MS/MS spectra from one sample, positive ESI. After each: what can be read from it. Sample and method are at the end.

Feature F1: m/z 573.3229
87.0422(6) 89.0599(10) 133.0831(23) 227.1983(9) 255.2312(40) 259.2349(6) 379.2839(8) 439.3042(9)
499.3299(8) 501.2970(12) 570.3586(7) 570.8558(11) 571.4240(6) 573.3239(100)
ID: Small ions: 89.0599 C4H9O2+. Commonly read as 89.0599 (polyethylene glycol unit), though other structures fit. Elutes at 405 s.

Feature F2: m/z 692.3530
89.0589(18) [C4H9O2+] 197.1313(15) [C15H17+] 213.1624(34) [C16H21+] 255.1717(38) 337.1108(15) [C13H21O10+] 357.1519(32) [C17H25O8+] 375.2083(21) [C29H27+] 555.2795(100) [C28H43O11+ (C4H11NO4 lost)]
556.2844(17) 615.3074(31) 689.3024(14) 689.4552(15) 690.4507(15) 692.3514(19) [C32H54NO15+ precursor]
ID: Tentative composition C32H54NO15+. This ion alone may not settle the call. Confidence 0.51. Elutes at 316 s.

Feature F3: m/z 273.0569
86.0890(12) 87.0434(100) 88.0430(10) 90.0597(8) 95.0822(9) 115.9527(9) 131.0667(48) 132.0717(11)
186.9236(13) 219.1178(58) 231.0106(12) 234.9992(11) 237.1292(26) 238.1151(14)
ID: Mass differences fit C3H6 to 231.0106. Small ions: 87.0434 C4H7O2+. Elutes at 118 s.

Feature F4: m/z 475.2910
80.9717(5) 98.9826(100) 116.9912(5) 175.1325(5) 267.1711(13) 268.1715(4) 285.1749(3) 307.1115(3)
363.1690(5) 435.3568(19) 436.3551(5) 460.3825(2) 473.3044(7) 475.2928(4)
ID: Tentative composition C25H39N4O5+. This spectrum alone may not be enough to confirm it. Some main peaks are unassigned, so the spectrum may be mixed. Elutes at 542 s.

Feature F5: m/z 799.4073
149.1319(8) [C11H17+] 201.1626(4) 229.2132(4) 291.1495(4) 351.1758(11) 409.2158(7) [C29H29O2+] 411.1975(100) [C19H32NaO8+] 412.1978(31)
413.2055(4) 707.3884(4) 795.4976(10) 796.4412(5) 796.5319(4) 797.3277(4)
ID: Tentative composition C38H64NaO16+. This ion alone may not settle the call. Confidence 0.63. Elutes at 317 s.

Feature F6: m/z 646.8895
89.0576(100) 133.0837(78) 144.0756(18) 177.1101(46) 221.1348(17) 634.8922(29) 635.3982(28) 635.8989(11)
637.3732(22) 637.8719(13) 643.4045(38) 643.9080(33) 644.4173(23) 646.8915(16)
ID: Small ions: 144.0756 C5H10N3O2+. Elutes at 223 s.

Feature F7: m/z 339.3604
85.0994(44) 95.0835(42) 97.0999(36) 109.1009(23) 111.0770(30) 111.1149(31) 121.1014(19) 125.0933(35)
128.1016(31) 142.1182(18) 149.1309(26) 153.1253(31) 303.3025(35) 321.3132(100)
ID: Small ions: 121.1014 C9H13+, 109.1009 C8H13+. Elutes at 507 s.

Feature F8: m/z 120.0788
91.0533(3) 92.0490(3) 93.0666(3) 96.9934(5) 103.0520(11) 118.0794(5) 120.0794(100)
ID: Mass differences fit NH3 to 103.0520, HCN to 93.0666. Small ions: 92.0490 C6H6N+, 91.0533 C7H7+. Commonly read as 91.0533 (benzyl or tropylium), though other structures fit. Elutes at 47 s.

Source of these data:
Organism: Homo sapiens
MS platform: maXis impact HD
Preparation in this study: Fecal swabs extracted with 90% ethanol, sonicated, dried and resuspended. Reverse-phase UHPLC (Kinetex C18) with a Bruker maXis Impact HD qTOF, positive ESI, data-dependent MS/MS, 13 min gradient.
Extract: 90% ethanol-water
Method: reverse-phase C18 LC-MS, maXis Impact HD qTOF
Material: stool (fecal swab)
Title: American Gut Phase 1 - Metabolomics
Accession: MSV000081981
